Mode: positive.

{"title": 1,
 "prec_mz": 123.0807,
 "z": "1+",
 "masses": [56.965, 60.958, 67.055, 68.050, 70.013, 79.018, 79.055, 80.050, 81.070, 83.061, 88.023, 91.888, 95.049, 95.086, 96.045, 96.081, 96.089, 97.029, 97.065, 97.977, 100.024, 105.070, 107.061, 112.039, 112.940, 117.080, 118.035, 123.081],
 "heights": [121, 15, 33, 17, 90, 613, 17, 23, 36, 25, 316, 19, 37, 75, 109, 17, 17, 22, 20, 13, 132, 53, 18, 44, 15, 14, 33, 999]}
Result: C8H11O+; most likely C8H10O as [M+H]+. No structure assigned. Retention 2.8 min.

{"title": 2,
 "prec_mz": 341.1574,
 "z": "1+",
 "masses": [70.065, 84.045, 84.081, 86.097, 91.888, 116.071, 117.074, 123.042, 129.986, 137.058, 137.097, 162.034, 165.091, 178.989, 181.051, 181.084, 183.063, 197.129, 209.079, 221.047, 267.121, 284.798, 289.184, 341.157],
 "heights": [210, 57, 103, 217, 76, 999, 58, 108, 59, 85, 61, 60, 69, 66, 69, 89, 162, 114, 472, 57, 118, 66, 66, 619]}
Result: Fragments with one fitting formula: 137.097 C9H13O+, 116.071 C5H10NO2+, 86.097 C5H12N+, 84.081 C5H10N+, 84.045 C4H6NO+, 70.065 C4H8N+. Often a marker: 86.097 (leucine or isoleucine immonium), 70.065 (proline immonium); isomers are possible. No formula scored well. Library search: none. Retention 2.8 min.

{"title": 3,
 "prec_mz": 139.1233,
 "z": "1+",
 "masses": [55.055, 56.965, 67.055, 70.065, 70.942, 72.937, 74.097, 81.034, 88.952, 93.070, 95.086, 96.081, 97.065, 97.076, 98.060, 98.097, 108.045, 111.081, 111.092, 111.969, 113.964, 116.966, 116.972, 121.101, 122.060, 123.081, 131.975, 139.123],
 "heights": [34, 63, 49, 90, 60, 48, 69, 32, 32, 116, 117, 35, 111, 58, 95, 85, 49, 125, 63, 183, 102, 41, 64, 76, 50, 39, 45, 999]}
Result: Tentative composition C8H15N2+. The call may need more than this one scan. Retention 2.8 min.

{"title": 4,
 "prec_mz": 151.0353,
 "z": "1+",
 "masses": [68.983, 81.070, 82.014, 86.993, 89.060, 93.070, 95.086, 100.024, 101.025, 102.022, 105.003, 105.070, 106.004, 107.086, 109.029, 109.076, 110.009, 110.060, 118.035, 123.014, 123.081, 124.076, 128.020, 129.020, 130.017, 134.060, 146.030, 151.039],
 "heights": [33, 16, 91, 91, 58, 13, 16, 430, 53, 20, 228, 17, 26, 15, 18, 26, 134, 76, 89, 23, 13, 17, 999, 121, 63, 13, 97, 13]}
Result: Likely magnesium adduct ion: MgC5H7N2O2+. Retention 2.8 min.

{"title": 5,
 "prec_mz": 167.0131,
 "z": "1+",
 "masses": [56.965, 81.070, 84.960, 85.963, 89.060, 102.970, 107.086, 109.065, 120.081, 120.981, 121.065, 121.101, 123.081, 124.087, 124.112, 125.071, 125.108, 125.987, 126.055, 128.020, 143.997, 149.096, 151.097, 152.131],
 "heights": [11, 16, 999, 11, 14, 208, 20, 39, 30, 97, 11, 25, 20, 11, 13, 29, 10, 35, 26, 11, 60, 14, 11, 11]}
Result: Likely inorganic or metal-containing ion. Retention 2.9 min.

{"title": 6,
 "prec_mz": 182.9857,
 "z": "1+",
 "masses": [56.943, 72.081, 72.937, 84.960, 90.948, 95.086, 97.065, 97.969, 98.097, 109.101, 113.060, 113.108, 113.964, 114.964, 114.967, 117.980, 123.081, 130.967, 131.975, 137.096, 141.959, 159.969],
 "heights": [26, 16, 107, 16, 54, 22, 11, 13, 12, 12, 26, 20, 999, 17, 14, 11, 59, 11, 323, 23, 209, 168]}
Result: Likely inorganic or metal-containing ion. Retention 2.9 min.

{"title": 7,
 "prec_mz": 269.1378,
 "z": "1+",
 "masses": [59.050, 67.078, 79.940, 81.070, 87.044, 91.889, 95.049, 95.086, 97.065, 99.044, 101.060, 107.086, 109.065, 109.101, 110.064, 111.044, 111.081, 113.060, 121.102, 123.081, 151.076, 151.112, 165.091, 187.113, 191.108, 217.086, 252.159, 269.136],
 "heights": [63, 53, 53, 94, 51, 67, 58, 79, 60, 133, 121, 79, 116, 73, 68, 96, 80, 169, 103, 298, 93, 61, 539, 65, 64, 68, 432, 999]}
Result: Precursor loses C6H10O4 to 123.081, C6H10O5 to 107.086. Fragments with one fitting formula: 151.112 C10H15O+, 123.081 C8H11O+, 121.102 C9H13+, 113.060 C6H9O2+, 111.081 C7H11O+, 111.044 C6H7O2+, 109.101 C8H13+, 109.065 C7H9O+, 107.086 C8H11+, 101.060 C5H9O2+, 99.044 C5H7O2+, 97.065 C6H9O+, 95.086 C7H11+, 95.049 C6H7O+, 87.044 C4H7O2+, 81.070 C6H9+, 59.050 C3H7O+. No formula scored well. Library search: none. Retention 2.9 min.

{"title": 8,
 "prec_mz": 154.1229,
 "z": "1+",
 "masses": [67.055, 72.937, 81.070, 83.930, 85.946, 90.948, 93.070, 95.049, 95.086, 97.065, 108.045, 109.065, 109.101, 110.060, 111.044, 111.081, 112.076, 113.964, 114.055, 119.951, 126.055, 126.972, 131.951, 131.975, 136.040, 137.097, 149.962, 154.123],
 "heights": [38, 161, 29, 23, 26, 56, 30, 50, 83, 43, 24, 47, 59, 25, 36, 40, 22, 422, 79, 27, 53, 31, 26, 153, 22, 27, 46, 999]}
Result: Tentative composition C9H16NO+. Retention 2.9 min.

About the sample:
Organism or sample type: Mus musculus
Mass spectrometer: Q Exactive
Study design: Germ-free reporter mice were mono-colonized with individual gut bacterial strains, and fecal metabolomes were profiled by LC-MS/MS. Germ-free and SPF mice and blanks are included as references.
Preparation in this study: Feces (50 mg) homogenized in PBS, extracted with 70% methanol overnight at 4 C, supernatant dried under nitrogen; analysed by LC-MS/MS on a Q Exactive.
This injection: material: feces; treatment: mono-colonized with Bacteroides ovatus
Project: Mono-Colonized GF Reporter Mice
Keywords: Germ-free, Mouse
